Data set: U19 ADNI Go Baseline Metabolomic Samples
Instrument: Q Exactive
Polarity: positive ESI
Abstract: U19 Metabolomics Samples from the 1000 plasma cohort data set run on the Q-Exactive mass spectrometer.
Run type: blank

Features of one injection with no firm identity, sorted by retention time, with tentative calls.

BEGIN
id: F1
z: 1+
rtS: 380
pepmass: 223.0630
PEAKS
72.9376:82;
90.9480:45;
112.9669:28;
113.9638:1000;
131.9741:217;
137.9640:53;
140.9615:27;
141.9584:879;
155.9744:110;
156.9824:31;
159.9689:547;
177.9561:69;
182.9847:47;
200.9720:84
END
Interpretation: Likely inorganic or metal-containing ion. Confidence 0.80.

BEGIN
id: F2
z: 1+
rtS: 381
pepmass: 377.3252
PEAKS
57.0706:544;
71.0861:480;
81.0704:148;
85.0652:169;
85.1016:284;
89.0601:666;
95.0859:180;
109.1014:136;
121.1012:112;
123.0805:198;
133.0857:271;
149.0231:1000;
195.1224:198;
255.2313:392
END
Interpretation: Ion C21H45O5+, likely [M+H]+ of C21H44O5; structure open. Class: Organooxygen compounds. Confidence 0.90.
Chance of each structure for C21H44O5 [M+H]+: 2-[2-[2-(2-tridecoxyethoxy)ethoxy]ethoxy]ethanol, CCCCCCCCCCCCCOCCOCCOCCOCCO: 0.32; something else: 0.68
Annotated peaks: 195.1224 C8H19O5+; 123.0805 C8H11O+; 109.1014 C8H13+; 95.0859 C7H11+; 85.1016 C6H13+; 85.0652 C5H9O+; 81.0704 C6H9+; 71.0861 C5H11+; 57.0706 C4H9+

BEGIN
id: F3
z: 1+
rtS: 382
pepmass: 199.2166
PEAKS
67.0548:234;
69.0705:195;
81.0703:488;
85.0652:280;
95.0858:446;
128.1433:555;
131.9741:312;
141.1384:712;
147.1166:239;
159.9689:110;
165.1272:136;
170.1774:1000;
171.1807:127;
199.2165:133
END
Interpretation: Ion formula probably C12H27N2+. This scan alone may not settle the call. Confidence 0.78.
Annotated peaks: 199.2165 precursor; 141.1384 C8H17N2+; 128.1433 C8H18N+; 95.0858 C7H11+; 81.0703 C6H9+; 69.0705 C5H9+; 67.0548 C5H7+

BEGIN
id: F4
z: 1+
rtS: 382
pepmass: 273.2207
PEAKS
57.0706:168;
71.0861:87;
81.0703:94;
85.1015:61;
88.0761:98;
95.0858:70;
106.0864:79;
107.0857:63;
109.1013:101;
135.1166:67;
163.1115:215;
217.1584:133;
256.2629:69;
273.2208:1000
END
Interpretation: Neutral losses: C4H8 to 217.1584. By mass alone: 163.1115 C11H15O+, 109.1013 C8H13+, 107.0857 C8H11+, 95.0858 C7H11+, 85.1015 C6H13+, 81.0703 C6H9+.

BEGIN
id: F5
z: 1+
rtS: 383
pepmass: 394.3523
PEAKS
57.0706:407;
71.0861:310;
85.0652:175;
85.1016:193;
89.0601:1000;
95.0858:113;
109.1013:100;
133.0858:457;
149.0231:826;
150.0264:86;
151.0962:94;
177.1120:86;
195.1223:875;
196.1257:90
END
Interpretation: Ion C21H48NO5+, likely [M+NH4]+ of C21H44O5; structure open. Class: Organooxygen compounds. This scan alone may not settle the call. Confidence 0.90.
Chance of each structure for C21H44O5 [M+NH4]+: 2-[2-[2-(2-tridecoxyethoxy)ethoxy]ethoxy]ethanol, CCCCCCCCCCCCCOCCOCCOCCOCCO: 0.12; 2-[2-[2-(2-tridecan-7-yloxyethoxy)ethoxy]ethoxy]ethanol, CCCCCCC(CCCCCC)OCCOCCOCCOCCO: 0.06; CCCCCCCCCCCC(C)OCCOCCOCCOCCO (in silico): 0.04; something else: 0.78
Annotated peaks: 195.1223 C8H19O5+; 151.0962 C6H15O4+; 109.1013 C8H13+; 95.0858 C7H11+; 85.1016 C6H13+; 85.0652 C5H9O+; 71.0861 C5H11+; 57.0706 C4H9+

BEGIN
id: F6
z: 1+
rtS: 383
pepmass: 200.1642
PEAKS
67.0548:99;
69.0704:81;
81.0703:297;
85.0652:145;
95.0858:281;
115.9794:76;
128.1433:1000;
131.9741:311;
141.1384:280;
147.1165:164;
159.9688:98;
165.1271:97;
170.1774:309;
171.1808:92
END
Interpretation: Ion formula probably C11H22NO2+. This spectrum alone may not be enough to confirm it. Confidence 0.81.
Annotated peaks: 165.1271 C11H17O+; 147.1165 C11H15+; 95.0858 C7H11+; 85.0652 C5H9O+; 81.0703 C6H9+; 69.0704 C5H9+; 67.0548 C5H7+

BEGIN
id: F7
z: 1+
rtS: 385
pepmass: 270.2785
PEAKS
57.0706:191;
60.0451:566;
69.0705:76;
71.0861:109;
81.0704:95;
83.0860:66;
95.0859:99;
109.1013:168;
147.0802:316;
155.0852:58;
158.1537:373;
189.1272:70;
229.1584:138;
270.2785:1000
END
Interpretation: Ion C17H36NO+, likely [M+H]+ of C17H35NO; structure open. Confidence 0.84.
Annotated peaks: 270.2785 precursor; 158.1537 C9H20NO+; 109.1013 C8H13+; 95.0859 C7H11+; 83.0860 C6H11+; 81.0704 C6H9+; 71.0861 C5H11+; 69.0705 C5H9+; 60.0451 C2H6NO+; 57.0706 C4H9+

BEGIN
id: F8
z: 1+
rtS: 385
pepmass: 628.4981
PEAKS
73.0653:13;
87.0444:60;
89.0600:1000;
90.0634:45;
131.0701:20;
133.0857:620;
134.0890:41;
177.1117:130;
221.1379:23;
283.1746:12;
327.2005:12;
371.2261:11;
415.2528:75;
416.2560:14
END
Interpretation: [M+NH4]+ of C32H66O10; a weak lead is CCCCCCCCCCCCCCOCCOCCOCCOCCOCCOCCOCCOCCOCCO or something close to it. Class: Organooxygen compounds. Confidence 0.66.
Chance of each structure for C32H66O10 [M+NH4]+: CCCCCCCCCCCCCCOCCOCCOCCOCCOCCOCCOCCOCCOCCO: 0.66; something else: 0.34
Annotated peaks: 177.1117 C8H17O4+; 133.0857 C6H13O3+; 89.0600 C4H9O2+; 87.0444 C4H7O2+

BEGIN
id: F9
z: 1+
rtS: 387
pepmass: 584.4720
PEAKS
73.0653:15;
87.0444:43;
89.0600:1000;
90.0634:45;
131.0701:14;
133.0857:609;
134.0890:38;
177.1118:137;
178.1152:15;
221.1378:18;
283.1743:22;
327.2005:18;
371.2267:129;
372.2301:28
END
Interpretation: [M+NH4]+ of C30H62O9; a weak lead is CCCCCCCCCCCCCCOCCOCCOCCOCCOCCOCCOCCOCCO or something close to it. Class: Organooxygen compounds. Confidence 0.60.
Chance of each structure for C30H62O9 [M+NH4]+: CCCCCCCCCCCCCCOCCOCCOCCOCCOCCOCCOCCOCCO: 0.60; something else: 0.40
Annotated peaks: 177.1118 C8H17O4+; 133.0857 C6H13O3+; 89.0600 C4H9O2+; 87.0444 C4H7O2+

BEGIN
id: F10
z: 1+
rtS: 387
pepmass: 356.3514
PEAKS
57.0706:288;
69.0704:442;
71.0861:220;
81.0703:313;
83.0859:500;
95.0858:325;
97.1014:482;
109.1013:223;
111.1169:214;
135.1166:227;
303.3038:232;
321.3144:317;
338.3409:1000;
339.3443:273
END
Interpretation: Ion C22H46NO2+, likely [M+H]+ of C22H45NO2; structure open. Class: Fatty Acyls. Confidence 0.93.
Annotated peaks: 111.1169 C8H15+; 109.1013 C8H13+; 97.1014 C7H13+; 95.0858 C7H11+; 83.0859 C6H11+; 81.0703 C6H9+; 71.0861 C5H11+; 69.0704 C5H9+; 57.0706 C4H9+

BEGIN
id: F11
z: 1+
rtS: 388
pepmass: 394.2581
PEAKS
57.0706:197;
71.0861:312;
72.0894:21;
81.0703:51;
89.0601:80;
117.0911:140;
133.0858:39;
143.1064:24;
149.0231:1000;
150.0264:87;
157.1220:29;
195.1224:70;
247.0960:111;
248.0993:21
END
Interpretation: Ion formula probably C22H36NO5+. This scan alone may not settle the call. Confidence 0.84.
Annotated peaks: 195.1224 C8H19O5+; 149.0231 C8H5O3+; 117.0911 C6H13O2+; 81.0703 C6H9+; 71.0861 C5H11+; 57.0706 C4H9+

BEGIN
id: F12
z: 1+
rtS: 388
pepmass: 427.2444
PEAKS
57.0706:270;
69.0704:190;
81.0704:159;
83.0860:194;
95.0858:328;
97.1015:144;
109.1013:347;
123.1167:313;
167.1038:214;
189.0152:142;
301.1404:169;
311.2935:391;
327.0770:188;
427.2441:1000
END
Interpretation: Ion formula probably C24H36NaO5+. This scan alone may not settle the call. Confidence 0.80.
Annotated peaks: 427.2441 precursor; 301.1404 C16H22NaO4+; 189.0152 C8H6NaO4+; 167.1038 C8H16NaO2+; 109.1013 C8H13+; 97.1015 C7H13+; 95.0858 C7H11+; 83.0860 C6H11+; 81.0704 C6H9+; 69.0704 C5H9+; 57.0706 C4H9+

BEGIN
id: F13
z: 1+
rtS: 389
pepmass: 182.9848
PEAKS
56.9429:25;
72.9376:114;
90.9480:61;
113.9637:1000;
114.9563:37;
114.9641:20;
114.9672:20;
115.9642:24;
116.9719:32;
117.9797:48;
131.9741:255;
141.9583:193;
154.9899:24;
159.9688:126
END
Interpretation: Likely inorganic or metal-containing ion. Confidence 0.80.

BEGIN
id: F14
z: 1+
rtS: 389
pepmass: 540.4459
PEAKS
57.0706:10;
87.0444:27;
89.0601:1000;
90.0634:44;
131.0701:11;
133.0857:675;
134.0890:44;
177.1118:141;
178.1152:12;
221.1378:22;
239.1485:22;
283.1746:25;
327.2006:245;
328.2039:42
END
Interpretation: [M+NH4]+ of C28H58O8; a weak lead is CCCCCCCCCCCCCCOCCOCCOCCOCCOCCOCCOCCO or something close to it. Class: Organooxygen compounds. Confidence 0.60.
Chance of each structure for C28H58O8 [M+NH4]+: CCCCCCCCCCCCCCOCCOCCOCCOCCOCCOCCOCCO: 0.60; something else: 0.40

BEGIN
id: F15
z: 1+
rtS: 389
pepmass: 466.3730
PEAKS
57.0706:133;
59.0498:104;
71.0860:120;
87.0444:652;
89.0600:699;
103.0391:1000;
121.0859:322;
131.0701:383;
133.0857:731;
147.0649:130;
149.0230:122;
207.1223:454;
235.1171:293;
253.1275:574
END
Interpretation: Ion C24H52NO7+, likely [M+NH4]+ of C24H48O7; structure open. Confidence 0.82.
Annotated peaks: 253.1275 C10H21O7+; 235.1171 C10H19O6+; 207.1223 C9H19O5+; 147.0649 C6H11O4+; 131.0701 C6H11O3+; 103.0391 C4H7O3+; 87.0444 C4H7O2+; 71.0860 C5H11+; 59.0498 C3H7O+; 57.0706 C4H9+

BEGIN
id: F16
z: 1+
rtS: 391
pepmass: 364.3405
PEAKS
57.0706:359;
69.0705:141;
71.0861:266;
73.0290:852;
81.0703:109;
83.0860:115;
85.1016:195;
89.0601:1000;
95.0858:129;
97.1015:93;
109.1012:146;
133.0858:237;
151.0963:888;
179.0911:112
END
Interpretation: [M+NH4]+ of C20H42O4; a weak lead is 2-[2-(2-tetradecoxyethoxy)ethoxy]ethanol, CCCCCCCCCCCCCCOCCOCCOCCO or something close to it. Class: Organooxygen compounds. Confidence 0.67.
Chance of each structure for C20H42O4 [M+NH4]+: 2-[2-(2-tetradecoxyethoxy)ethoxy]ethanol, CCCCCCCCCCCCCCOCCOCCOCCO: 0.67; something else: 0.33
Annotated peaks: 151.0963 C6H15O4+; 109.1012 C8H13+; 97.1015 C7H13+; 95.0858 C7H11+; 85.1016 C6H13+; 83.0860 C6H11+; 81.0703 C6H9+; 73.0290 C3H5O2+; 71.0861 C5H11+; 69.0705 C5H9+; 57.0706 C4H9+

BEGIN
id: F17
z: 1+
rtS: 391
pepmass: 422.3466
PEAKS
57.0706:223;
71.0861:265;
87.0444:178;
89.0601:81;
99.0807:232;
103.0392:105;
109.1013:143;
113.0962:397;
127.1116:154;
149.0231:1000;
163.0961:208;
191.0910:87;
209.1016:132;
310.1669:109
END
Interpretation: Ion C22H48NO6+, likely [M+NH4]+ of C22H44O6; structure open. Confidence 0.85.
Annotated peaks: 209.1016 C8H17O6+; 191.0910 C8H15O5+; 163.0961 C7H15O4+; 127.1116 C8H15O+; 113.0962 C7H13O+; 109.1013 C8H13+; 103.0392 C4H7O3+; 99.0807 C6H11O+; 87.0444 C4H7O2+; 71.0861 C5H11+; 57.0706 C4H9+

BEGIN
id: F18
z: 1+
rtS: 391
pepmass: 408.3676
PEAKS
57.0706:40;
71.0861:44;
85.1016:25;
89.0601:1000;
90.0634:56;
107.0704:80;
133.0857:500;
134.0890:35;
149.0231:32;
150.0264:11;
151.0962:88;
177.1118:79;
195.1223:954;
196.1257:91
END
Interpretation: [M+NH4]+ of C22H46O5; a weak lead is 2-[2-[2-(2-tetradecoxyethoxy)ethoxy]ethoxy]ethanol, CCCCCCCCCCCCCCOCCOCCOCCOCCO or something close to it. Class: Organooxygen compounds. Confidence 0.64.
Chance of each structure for C22H46O5 [M+NH4]+: 2-[2-[2-(2-tetradecoxyethoxy)ethoxy]ethoxy]ethanol, CCCCCCCCCCCCCCOCCOCCOCCOCCO: 0.64; something else: 0.36
Annotated peaks: 195.1223 C8H19O5+; 151.0962 C6H15O4+; 107.0704 C4H11O3+; 71.0861 C5H11+; 57.0706 C4H9+

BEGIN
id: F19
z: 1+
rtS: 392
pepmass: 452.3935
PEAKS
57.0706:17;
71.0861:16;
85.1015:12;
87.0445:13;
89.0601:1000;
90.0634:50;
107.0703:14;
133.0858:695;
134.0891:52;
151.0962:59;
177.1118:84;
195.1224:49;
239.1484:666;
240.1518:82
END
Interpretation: Likely CCCCCCCCCCCCCCOCCOCCOCCOCCOCCO or a close isomer (C24H50O6, [M+NH4]+). Class: Organooxygen compounds. Confidence 0.75.
Chance of each structure for C24H50O6 [M+NH4]+: CCCCCCCCCCCCCCOCCOCCOCCOCCOCCO: 0.75; something else: 0.25
Annotated peaks: 239.1484 C10H23O6+; 195.1224 C8H19O5+; 151.0962 C6H15O4+

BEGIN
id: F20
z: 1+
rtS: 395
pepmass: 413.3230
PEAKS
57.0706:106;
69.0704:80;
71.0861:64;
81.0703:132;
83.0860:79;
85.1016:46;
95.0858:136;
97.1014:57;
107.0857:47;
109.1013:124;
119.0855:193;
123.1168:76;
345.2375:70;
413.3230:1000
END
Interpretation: [M+Na]+ of C22H46O5; a weak lead is 2-[2-[2-(2-tetradecoxyethoxy)ethoxy]ethoxy]ethanol, CCCCCCCCCCCCCCOCCOCCOCCOCCO or something close to it. Class: Organooxygen compounds. This ion alone may not settle the call. Confidence 0.67.
Annotated peaks: 413.3230 precursor; 119.0855 C9H11+; 109.1013 C8H13+; 107.0857 C8H11+; 97.1014 C7H13+; 95.0858 C7H11+; 85.1016 C6H13+; 83.0860 C6H11+; 81.0703 C6H9+; 71.0861 C5H11+; 69.0704 C5H9+; 57.0706 C4H9+

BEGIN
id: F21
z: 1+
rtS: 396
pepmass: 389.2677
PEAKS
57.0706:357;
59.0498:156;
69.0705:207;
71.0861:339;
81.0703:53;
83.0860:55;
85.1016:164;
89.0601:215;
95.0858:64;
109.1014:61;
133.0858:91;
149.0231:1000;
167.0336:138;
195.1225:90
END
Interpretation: Ion C24H37O4+, likely [M+H]+ of C24H36O4; structure open. Class: Benzene and substituted derivatives. Confidence 0.80.
Chance of each structure for C24H36O4 [M+H]+: 2-O-(2-cyclohexylethyl) 1-O-octyl benzene-1,2-dicarboxylate, CCCCCCCCOC(=O)c1ccccc1C(=O)OCCC1CCCCC1: 0.13; CCCCC(CC)COC(=O)c1ccccc1C(=O)OCCC1CCCCC1: 0.13; 2-O-(2-ethylcyclohexyl) 1-O-octyl benzene-1,2-dicarboxylate, CCCCCCCCOC(=O)c1ccccc1C(=O)OC1CCCCC1CC: 0.05; something else: 0.69
Annotated peaks: 167.0336 C8H7O4+; 149.0231 C8H5O3+; 109.1014 C8H13+; 95.0858 C7H11+; 85.1016 C6H13+; 83.0860 C6H11+; 81.0703 C6H9+; 71.0861 C5H11+; 69.0705 C5H9+; 59.0498 C3H7O+; 57.0706 C4H9+

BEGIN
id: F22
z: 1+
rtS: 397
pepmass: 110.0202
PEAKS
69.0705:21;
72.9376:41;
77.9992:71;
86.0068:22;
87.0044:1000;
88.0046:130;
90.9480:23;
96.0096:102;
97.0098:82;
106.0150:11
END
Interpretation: Reads as magnesium adduct ion (MgC2H4N3O+). This scan alone may not settle the call. Confidence 0.89.

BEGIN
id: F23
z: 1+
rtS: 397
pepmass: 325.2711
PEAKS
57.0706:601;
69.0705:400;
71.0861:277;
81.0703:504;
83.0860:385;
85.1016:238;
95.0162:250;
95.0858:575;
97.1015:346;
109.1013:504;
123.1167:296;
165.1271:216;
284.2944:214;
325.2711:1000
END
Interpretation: Ion C18H38NaO3+, likely [M+Na]+ of C18H38O3; structure open. This ion alone may not settle the call. Confidence 0.82.
Annotated peaks: 325.2711 precursor; 109.1013 C8H13+; 97.1015 C7H13+; 95.0858 C7H11+; 85.1016 C6H13+; 83.0860 C6H11+; 81.0703 C6H9+; 71.0861 C5H11+; 69.0705 C5H9+; 57.0706 C4H9+

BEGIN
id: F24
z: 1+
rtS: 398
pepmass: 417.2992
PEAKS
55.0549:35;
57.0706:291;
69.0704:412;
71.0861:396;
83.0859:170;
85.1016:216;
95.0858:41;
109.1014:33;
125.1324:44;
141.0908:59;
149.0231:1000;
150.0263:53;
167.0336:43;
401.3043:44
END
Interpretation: Ion formula probably C26H41O4+. Confidence 0.57.
Annotated peaks: 167.0336 C8H7O4+; 149.0231 C8H5O3+; 141.0908 C8H13O2+; 125.1324 C9H17+; 95.0858 C7H11+; 85.1016 C6H13+; 83.0859 C6H11+; 71.0861 C5H11+; 69.0704 C5H9+; 57.0706 C4H9+

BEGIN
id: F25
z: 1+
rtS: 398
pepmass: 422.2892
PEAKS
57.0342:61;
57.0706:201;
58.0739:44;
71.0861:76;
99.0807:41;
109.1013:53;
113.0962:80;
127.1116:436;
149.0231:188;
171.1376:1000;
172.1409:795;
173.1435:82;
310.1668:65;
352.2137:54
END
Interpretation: Ion formula probably C24H40NO5+. This scan alone may not settle the call. Confidence 0.83.
Annotated peaks: 171.1376 C10H19O2+; 149.0231 C8H5O3+; 127.1116 C8H15O+; 113.0962 C7H13O+; 109.1013 C8H13+; 99.0807 C6H11O+; 71.0861 C5H11+; 57.0706 C4H9+; 57.0342 C3H5O+

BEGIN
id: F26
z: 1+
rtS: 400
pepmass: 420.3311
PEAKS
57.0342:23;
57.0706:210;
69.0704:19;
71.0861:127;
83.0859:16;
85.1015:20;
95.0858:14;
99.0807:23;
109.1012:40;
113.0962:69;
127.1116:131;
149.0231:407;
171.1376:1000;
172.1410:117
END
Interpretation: [M+NH4]+ of C22H42O6, probably Triethylene glycol bis(2-ethylhexanoate), CCCCC(CC)C(=O)OCCOCCOCCOC(=O)C(CC)CCCC. Confidence 0.82.
Chance of each structure for C22H42O6 [M+NH4]+: Triethylene glycol bis(2-ethylhexanoate), CCCCC(CC)C(=O)OCCOCCOCCOC(=O)C(CC)CCCC: 0.82; something else: 0.18
Annotated peaks: 171.1376 C10H19O2+; 127.1116 C8H15O+; 113.0962 C7H13O+; 71.0861 C5H11+; 57.0706 C4H9+

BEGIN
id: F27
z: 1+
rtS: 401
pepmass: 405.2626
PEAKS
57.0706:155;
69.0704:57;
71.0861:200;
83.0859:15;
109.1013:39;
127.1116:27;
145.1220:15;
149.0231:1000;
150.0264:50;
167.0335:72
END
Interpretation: Ion C24H37O5+, likely [M+H]+ of C24H36O5; structure open. Class: Benzene and substituted derivatives. Confidence 0.71.
Annotated peaks: 167.0335 C8H7O4+; 149.0231 C8H5O3+; 71.0861 C5H11+; 69.0704 C5H9+; 57.0706 C4H9+

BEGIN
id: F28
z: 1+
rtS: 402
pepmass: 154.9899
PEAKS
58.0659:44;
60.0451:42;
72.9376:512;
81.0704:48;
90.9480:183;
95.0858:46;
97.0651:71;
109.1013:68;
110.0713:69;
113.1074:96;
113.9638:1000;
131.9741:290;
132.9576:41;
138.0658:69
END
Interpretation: Likely inorganic or metal-containing ion. Confidence 0.80.

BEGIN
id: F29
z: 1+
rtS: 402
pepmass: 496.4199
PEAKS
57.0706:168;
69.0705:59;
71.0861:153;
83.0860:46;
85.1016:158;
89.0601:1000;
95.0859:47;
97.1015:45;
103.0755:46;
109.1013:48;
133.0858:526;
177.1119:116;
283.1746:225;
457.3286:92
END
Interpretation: [M+NH4]+ of C26H54O7; a weak lead is 3,6,9,12,15,18-Hexaoxadotriacontan-1-ol, CCCCCCCCCCCCCCOCCOCCOCCOCCOCCOCCO or something close to it. Class: Organooxygen compounds. Confidence 0.56.
Chance of each structure for C26H54O7 [M+NH4]+: 3,6,9,12,15,18-Hexaoxadotriacontan-1-ol, CCCCCCCCCCCCCCOCCOCCOCCOCCOCCOCCO: 0.56; something else: 0.44
Annotated peaks: 283.1746 C12H27O7+; 109.1013 C8H13+; 103.0755 C5H11O2+; 97.1015 C7H13+; 95.0859 C7H11+; 85.1016 C6H13+; 83.0860 C6H11+; 71.0861 C5H11+; 69.0705 C5H9+; 57.0706 C4H9+
